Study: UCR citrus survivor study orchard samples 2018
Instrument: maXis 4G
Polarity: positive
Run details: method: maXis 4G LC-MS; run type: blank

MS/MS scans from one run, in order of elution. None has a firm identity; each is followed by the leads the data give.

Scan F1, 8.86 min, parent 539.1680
> Mz 281.078 Int 1.00 <C15H14NaO4+>
> Mz 299.085 Int 0.25
> Mz 331.046 Int 0.23 <C16H11O8+>
> Mz 282.084 Int 0.18
> Mz 386.115 Int 0.14 <C24H18O5+•>
> Mz 313.038 Int 0.09
> Mz 262.914 Int 0.06
> Mz 303.188 Int 0.06
> Mz 536.387 Int 0.06
> Mz 279.167 Int 0.06
> Mz 401.046 Int 0.05
> Mz 516.230 Int 0.05
> Mz 204.891 Int 0.05
> Mz 300.087 Int 0.05
Interpretation: Tentative composition C30H28NaO8+. (p = 0.88)

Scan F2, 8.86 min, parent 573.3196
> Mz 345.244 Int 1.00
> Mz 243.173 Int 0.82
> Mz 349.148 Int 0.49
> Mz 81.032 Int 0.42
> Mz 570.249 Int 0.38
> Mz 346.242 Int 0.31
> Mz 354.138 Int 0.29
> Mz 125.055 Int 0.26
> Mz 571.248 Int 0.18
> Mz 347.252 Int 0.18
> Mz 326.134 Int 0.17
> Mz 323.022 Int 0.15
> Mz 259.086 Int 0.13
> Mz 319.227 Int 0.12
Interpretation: No confident match or formula.

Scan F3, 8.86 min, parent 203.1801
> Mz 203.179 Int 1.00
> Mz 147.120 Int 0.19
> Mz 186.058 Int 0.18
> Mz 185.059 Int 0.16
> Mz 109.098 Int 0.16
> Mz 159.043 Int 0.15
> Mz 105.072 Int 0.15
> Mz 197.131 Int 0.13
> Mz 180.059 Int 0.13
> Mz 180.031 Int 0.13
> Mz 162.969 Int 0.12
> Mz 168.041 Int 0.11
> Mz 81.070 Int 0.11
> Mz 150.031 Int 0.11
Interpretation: The ion is C15H23+. A better scan would help confirm this. Some main peaks are unassigned, so the spectrum may be mixed.

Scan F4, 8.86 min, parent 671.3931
> Mz 349.142 Int 1.00 <C18H17N6O2+>
> Mz 345.237 Int 0.48
> Mz 350.147 Int 0.30
> Mz 243.175 Int 0.30 <C17H23O+>
> Mz 346.246 Int 0.19 <C15H32N5O4+>
> Mz 125.056 Int 0.18
> Mz 81.031 Int 0.10
> Mz 244.177 Int 0.09
> Mz 141.022 Int 0.08
> Mz 336.094 Int 0.07
> Mz 95.088 Int 0.07
> Mz 348.170 Int 0.06
> Mz 387.103 Int 0.06
> Mz 261.038 Int 0.06 <C9H5N6O4+>
Interpretation: C38H51N6O5+; most likely C38H50N6O5 as [M+H]+. No structure assigned. A better scan would help confirm this. (p = 0.73)

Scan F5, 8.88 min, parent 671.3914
> Mz 349.139 Int 1.00 <C15H19N5O5+•>
> Mz 345.244 Int 0.97 <C22H33O3+>
> Mz 346.243 Int 0.44
> Mz 350.158 Int 0.29 <C16H22N4O5+•>
> Mz 243.171 Int 0.21 <C12H23N2O3+>
> Mz 125.058 Int 0.14
> Mz 81.030 Int 0.12
> Mz 215.064 Int 0.12 <C6H9N5O4+•>
> Mz 132.991 Int 0.12
> Mz 443.656 Int 0.11
> Mz 441.135 Int 0.10 <C25H19N3O5+•>
> Mz 386.125 Int 0.10 <C21H16N5O3+>
> Mz 461.265 Int 0.10 <C26H33N6O2+>
> Mz 107.089 Int 0.09
Interpretation: Tentative composition C38H51N6O5+. (p = 0.65)

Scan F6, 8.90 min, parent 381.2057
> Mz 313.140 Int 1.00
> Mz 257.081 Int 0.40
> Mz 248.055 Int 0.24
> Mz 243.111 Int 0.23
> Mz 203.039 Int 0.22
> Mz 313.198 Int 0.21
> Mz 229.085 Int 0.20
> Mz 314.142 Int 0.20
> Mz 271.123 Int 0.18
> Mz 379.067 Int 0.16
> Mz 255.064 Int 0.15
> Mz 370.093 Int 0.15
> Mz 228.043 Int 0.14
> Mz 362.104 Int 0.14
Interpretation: Tentative composition C24H29O4+. A better scan would help confirm this. Some main peaks are unassigned, so the spectrum may be mixed.

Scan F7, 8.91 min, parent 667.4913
> Mz 345.240 Int 1.00 <C20H34NaO3+>
> Mz 349.141 Int 0.52
> Mz 243.171 Int 0.38 <C15H24NaO+>
> Mz 346.243 Int 0.28
> Mz 350.148 Int 0.17
> Mz 80.949 Int 0.14
> Mz 253.101 Int 0.12
> Mz 81.036 Int 0.10
> Mz 125.060 Int 0.10 <C7H9O2+>
> Mz 385.125 Int 0.09
> Mz 343.216 Int 0.08
> Mz 306.092 Int 0.08
> Mz 401.111 Int 0.08
> Mz 290.871 Int 0.07
Interpretation: Tentative composition C40H68NaO6+. (p = 0.54)

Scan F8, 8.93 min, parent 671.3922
> Mz 345.242 Int 1.00
> Mz 349.144 Int 0.90
> Mz 346.245 Int 0.22
> Mz 350.144 Int 0.19
> Mz 163.148 Int 0.17 <C12H19+>
> Mz 243.173 Int 0.15 <C15H21N3+•>
> Mz 183.101 Int 0.09 <C10H15O3+>
> Mz 351.146 Int 0.08
> Mz 349.103 Int 0.08
> Mz 296.964 Int 0.07
> Mz 347.245 Int 0.07
> Mz 435.134 Int 0.07
> Mz 370.897 Int 0.07
> Mz 600.932 Int 0.07
Interpretation: Tentatively COc1ccc(C23CCC(CN(C(=O)C4CCC(OC(=O)N5CC(O)C5)CC4)c4nccc(-c5cnn(C(C)C)c5)n4)(CC2)CC3)cc1C or a related isomer (C38H50N6O5, [M+H]+). (p = 0.51)

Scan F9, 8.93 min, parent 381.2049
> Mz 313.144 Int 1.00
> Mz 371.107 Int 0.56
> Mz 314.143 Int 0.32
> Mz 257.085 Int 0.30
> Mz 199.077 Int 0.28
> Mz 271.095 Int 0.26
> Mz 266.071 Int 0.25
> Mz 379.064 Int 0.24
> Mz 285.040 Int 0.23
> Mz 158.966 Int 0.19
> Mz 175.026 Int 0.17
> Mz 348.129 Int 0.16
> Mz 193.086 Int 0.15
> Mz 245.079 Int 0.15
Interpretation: Tentative composition C22H30NaO4+. A better scan would help confirm this. Some main peaks are unassigned, so the spectrum may be mixed.

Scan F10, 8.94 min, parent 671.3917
> Mz 349.142 Int 1.00
> Mz 345.241 Int 0.76
> Mz 346.243 Int 0.21
> Mz 243.175 Int 0.12 <C17H23O+>
> Mz 350.146 Int 0.11
> Mz 244.170 Int 0.08 <C16H22NO+>
> Mz 81.030 Int 0.07
> Mz 350.117 Int 0.07
> Mz 107.085 Int 0.07 <C8H11+>
> Mz 125.058 Int 0.07
> Mz 229.088 Int 0.07
> Mz 143.069 Int 0.06
> Mz 428.957 Int 0.06
> Mz 263.119 Int 0.06 <C17H15N2O+>
Interpretation: C38H51N6O5+; most likely C38H50N6O5 as [M+H]+. No structure assigned. A better scan would help confirm this. (p = 0.73)

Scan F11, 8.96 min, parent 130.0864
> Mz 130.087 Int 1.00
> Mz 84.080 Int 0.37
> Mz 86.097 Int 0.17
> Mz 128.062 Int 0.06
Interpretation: C6H12NO2+; most likely C6H11NO2 as [M+H]+. No structure assigned.

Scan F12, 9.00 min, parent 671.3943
> Mz 349.144 Int 1.00
> Mz 345.240 Int 0.99
> Mz 346.245 Int 0.66 <C15H32N5O4+>
> Mz 350.140 Int 0.58
> Mz 243.168 Int 0.33
> Mz 120.089 Int 0.19
> Mz 163.149 Int 0.17 <C12H19+>
> Mz 125.056 Int 0.14 <C2H9N2O4+>
> Mz 221.187 Int 0.12 <C10H25N2O3+>
> Mz 390.149 Int 0.12 <C24H22O5+•>
> Mz 564.334 Int 0.11 <C35H42N5O2+ (loss of C3H9NO3)>
> Mz 243.139 Int 0.11 <C16H19O2+>
> Mz 351.154 Int 0.11 <C15H21N5O5+•>
> Mz 547.931 Int 0.11
Interpretation: Tentatively COc1ccc(C23CCC(CN(C(=O)C4CCC(OC(=O)N5CC(O)C5)CC4)c4nccc(-c5cnn(C(C)C)c5)n4)(CC2)CC3)cc1C or a related isomer (C38H50N6O5, [M+H]+). A better scan would help confirm this. (p = 0.51)

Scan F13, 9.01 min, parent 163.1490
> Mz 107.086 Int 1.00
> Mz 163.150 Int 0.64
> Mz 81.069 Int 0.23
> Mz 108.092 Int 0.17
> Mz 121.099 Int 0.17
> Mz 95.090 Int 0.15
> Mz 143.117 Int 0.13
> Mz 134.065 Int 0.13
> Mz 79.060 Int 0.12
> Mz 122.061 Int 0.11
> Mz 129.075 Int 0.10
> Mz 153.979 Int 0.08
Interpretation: Tentative composition C12H19+. A better scan would help confirm this.

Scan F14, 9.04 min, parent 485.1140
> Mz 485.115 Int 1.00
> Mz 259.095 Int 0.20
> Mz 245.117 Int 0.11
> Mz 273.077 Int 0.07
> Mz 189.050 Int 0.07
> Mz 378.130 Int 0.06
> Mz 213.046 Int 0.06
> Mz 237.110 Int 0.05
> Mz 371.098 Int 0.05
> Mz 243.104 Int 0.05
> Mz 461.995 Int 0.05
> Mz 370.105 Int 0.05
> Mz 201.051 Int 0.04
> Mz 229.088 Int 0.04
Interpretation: No confident match or formula.

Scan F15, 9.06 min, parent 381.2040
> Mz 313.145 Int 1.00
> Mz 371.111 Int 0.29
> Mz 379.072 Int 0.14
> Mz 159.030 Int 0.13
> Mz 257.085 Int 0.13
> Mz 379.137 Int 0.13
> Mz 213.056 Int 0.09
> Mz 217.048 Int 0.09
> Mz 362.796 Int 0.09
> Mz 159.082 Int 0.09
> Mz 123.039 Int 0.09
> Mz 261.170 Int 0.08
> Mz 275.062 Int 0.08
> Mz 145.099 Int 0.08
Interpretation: Tentative composition C22H30NaO4+.

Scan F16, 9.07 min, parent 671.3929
> Mz 349.147 Int 1.00
> Mz 345.240 Int 0.92
> Mz 243.171 Int 0.45 <C12H23N2O3+>
> Mz 346.248 Int 0.39
> Mz 350.144 Int 0.25
> Mz 347.258 Int 0.15 <C22H35O3+>
> Mz 243.071 Int 0.14
> Mz 263.067 Int 0.13
> Mz 255.067 Int 0.12
> Mz 415.217 Int 0.12
> Mz 351.146 Int 0.12
> Mz 361.113 Int 0.12
> Mz 199.085 Int 0.12
> Mz 615.030 Int 0.12
Interpretation: Tentative composition C38H51N6O5+. (p = 0.52)

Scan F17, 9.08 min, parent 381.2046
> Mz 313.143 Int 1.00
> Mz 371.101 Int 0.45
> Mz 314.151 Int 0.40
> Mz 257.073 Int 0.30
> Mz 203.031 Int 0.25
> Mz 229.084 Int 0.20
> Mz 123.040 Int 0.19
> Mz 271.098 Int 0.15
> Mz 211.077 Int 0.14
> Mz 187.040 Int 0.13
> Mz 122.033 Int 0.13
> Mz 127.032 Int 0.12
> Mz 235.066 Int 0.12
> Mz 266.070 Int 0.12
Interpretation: Tentative composition C24H29O4+. A better scan would help confirm this.

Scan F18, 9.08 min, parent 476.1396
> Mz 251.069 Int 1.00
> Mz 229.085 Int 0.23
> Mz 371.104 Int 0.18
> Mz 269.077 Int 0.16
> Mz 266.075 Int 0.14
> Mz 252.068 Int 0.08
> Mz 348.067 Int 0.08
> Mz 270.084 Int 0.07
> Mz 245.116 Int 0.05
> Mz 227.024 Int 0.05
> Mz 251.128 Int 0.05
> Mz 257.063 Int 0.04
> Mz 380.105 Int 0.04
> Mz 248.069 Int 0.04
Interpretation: Not annotated.

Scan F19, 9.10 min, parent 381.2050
> Mz 313.144 Int 1.00 <C19H21O4+ (loss of C5H8)>
> Mz 215.036 Int 0.21
> Mz 271.096 Int 0.19 <C16H15O4+ (loss of C8H14)>
> Mz 257.083 Int 0.17
> Mz 371.103 Int 0.13
> Mz 379.071 Int 0.12
> Mz 183.085 Int 0.10
> Mz 101.063 Int 0.08
> Mz 177.009 Int 0.08
> Mz 362.067 Int 0.08
> Mz 372.110 Int 0.08
> Mz 155.032 Int 0.08
> Mz 163.032 Int 0.07
> Mz 230.100 Int 0.07
Interpretation: Tentative composition C24H29O4+. A better scan would help confirm this. (p = 0.81)

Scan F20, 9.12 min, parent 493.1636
> Mz 265.084 Int 1.00 <C15H14NaO3+>
> Mz 267.101 Int 0.38 <C17H15O3+>
> Mz 251.070 Int 0.24 <C16H11O3+>
> Mz 266.085 Int 0.10
> Mz 386.100 Int 0.09
> Mz 285.110 Int 0.08 <C15H18NaO4+>
> Mz 269.085 Int 0.07
> Mz 263.120 Int 0.04
> Mz 230.089 Int 0.04
> Mz 252.066 Int 0.04
> Mz 174.071 Int 0.03
> Mz 282.086 Int 0.03
> Mz 262.074 Int 0.03
> Mz 285.045 Int 0.03
Interpretation: Tentative composition C29H26NaO6+. (p = 0.69)

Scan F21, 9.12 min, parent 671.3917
> Mz 345.241 Int 1.00
> Mz 349.143 Int 0.90
> Mz 346.248 Int 0.42 <C20H32N3O2+>
> Mz 243.175 Int 0.38 <C17H23O+>
> Mz 347.243 Int 0.28
> Mz 350.154 Int 0.21 <C25H20NO+>
> Mz 351.067 Int 0.18
> Mz 123.040 Int 0.17 <C2H7N2O4+>
> Mz 669.276 Int 0.13
> Mz 255.129 Int 0.13
> Mz 147.116 Int 0.12
> Mz 301.086 Int 0.12 <C20H13O3+>
> Mz 316.053 Int 0.12
> Mz 491.158 Int 0.12
Interpretation: C38H51N6O5+; most likely C38H50N6O5 as [M+H]+. No structure assigned. (p = 0.90).
Ranked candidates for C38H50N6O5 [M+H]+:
  COc1ccc(C23CCC(CN(C(=O)C4CCCCC4)c4nccc(-c5cnn(C(C)COC(=O)N6CC(O)C6)c5)n4)(CC2)CC3)cc1C (4%)
  COc1ccc(C23CCC(CN(C(=O)N4CCC(OC(=O)N5CC(O)C5)CC4)c4cc(-c5cnn(C(C)C)c5)ccn4)(CC2)CC3)cc1C (4%)
  COc1ccc(C23CCC(CN(C(=O)C4CCC(OC(=O)N5CC(O)C5)CC4)c4cnnc(-c5cnn(C(C)C)c5)c4)(CC2)CC3)cc1C (3%)
  other (89%)

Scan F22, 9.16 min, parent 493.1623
> Mz 265.085 Int 1.00
> Mz 251.069 Int 0.36 <C14H12NaO3+>
> Mz 267.098 Int 0.28 <C15H16NaO3+>
> Mz 386.112 Int 0.11 <C22H19NaO5+•>
> Mz 266.083 Int 0.11
> Mz 269.082 Int 0.07 <C16H13O4+>
> Mz 268.103 Int 0.06
> Mz 379.140 Int 0.05
> Mz 80.948 Int 0.04
> Mz 335.188 Int 0.04
> Mz 281.075 Int 0.04
> Mz 348.118 Int 0.04
> Mz 377.127 Int 0.04
> Mz 491.310 Int 0.03
Interpretation: Tentative composition C29H26NaO6+. (p = 0.69)

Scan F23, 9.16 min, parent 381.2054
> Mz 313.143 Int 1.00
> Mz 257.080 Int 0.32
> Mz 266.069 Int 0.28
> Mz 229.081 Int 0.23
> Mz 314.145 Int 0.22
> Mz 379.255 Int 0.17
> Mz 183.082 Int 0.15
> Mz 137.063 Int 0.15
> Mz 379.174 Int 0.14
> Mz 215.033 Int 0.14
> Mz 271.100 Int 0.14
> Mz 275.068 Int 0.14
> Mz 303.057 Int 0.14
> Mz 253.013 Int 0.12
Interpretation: Tentative composition C24H29O4+. A better scan would help confirm this. Some main peaks are unassigned, so the spectrum may be mixed.

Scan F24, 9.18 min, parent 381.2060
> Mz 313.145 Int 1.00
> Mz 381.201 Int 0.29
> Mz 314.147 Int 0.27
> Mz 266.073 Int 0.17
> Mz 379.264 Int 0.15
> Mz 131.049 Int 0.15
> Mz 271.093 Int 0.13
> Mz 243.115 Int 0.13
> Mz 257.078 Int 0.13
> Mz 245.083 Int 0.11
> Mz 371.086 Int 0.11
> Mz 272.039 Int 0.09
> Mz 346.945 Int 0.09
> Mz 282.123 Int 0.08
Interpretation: Tentative composition C24H29O4+.

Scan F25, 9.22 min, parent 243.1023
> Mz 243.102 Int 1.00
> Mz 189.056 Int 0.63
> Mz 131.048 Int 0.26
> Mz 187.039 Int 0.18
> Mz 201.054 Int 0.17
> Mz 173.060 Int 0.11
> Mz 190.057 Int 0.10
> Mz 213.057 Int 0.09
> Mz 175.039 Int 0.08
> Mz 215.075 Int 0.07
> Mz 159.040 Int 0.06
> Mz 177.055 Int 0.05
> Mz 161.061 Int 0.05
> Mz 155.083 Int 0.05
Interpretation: The ion is C15H15O3+. A better scan would help confirm this.

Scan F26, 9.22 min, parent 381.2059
> Mz 313.144 Int 1.00 <C19H21O4+ (loss of C5H8)>
> Mz 371.104 Int 0.28
> Mz 257.081 Int 0.25 <C15H13O4+ (loss of C9H16)>
> Mz 314.150 Int 0.22
> Mz 362.109 Int 0.18
> Mz 229.092 Int 0.12
> Mz 266.080 Int 0.11
> Mz 379.235 Int 0.09
> Mz 215.106 Int 0.08 <C14H15O2+ (loss of C10H14O2)>
> Mz 230.054 Int 0.08
> Mz 120.997 Int 0.07
> Mz 183.079 Int 0.07
> Mz 233.163 Int 0.07
> Mz 379.280 Int 0.07
Interpretation: Tentative composition C24H29O4+. (p = 0.57)

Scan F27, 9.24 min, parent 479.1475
> Mz 251.068 Int 1.00 <C14H12NaO3+>
> Mz 269.078 Int 0.20 <C14H14NaO4+>
> Mz 252.072 Int 0.18
> Mz 371.104 Int 0.08 <C25H16NaO2+ (loss of C3H8O4)>
> Mz 223.061 Int 0.04
> Mz 342.109 Int 0.03
> Mz 161.036 Int 0.03
> Mz 85.029 Int 0.03
> Mz 249.157 Int 0.03
> Mz 303.053 Int 0.02
> Mz 147.042 Int 0.02
> Mz 401.108 Int 0.02
> Mz 403.195 Int 0.02
> Mz 380.108 Int 0.02
Interpretation: The ion is C28H24NaO6+. A better scan would help confirm this. (p = 0.97)

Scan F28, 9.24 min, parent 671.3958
> Mz 349.143 Int 1.00
> Mz 345.244 Int 0.46 <C22H33O3+>
> Mz 346.243 Int 0.33
> Mz 243.169 Int 0.29
> Mz 350.147 Int 0.15
> Mz 351.108 Int 0.12 <C18H15N4O4+>
> Mz 125.057 Int 0.12
> Mz 426.143 Int 0.11
> Mz 549.200 Int 0.11
> Mz 314.163 Int 0.09
> Mz 351.176 Int 0.09
> Mz 139.004 Int 0.09
> Mz 163.062 Int 0.09 <C7H7N4O+>
> Mz 353.265 Int 0.08
Interpretation: Tentatively COc1ccc(C23CCC(CN(C(=O)C4CCC(OC(=O)N5CC(O)C5)CC4)c4nccc(-c5cnn(C(C)C)c5)n4)(CC2)CC3)cc1C or a related isomer (C38H50N6O5, [M+H]+). A better scan would help confirm this. (p = 0.51)

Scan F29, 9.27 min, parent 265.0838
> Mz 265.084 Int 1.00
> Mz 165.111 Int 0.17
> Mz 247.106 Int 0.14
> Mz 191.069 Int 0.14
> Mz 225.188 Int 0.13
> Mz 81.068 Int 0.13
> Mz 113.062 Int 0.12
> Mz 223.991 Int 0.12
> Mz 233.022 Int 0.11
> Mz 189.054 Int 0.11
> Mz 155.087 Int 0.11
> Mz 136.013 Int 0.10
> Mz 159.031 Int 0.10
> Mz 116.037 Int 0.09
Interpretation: The ion is C15H14NaO3+. This ion alone may not settle the call.
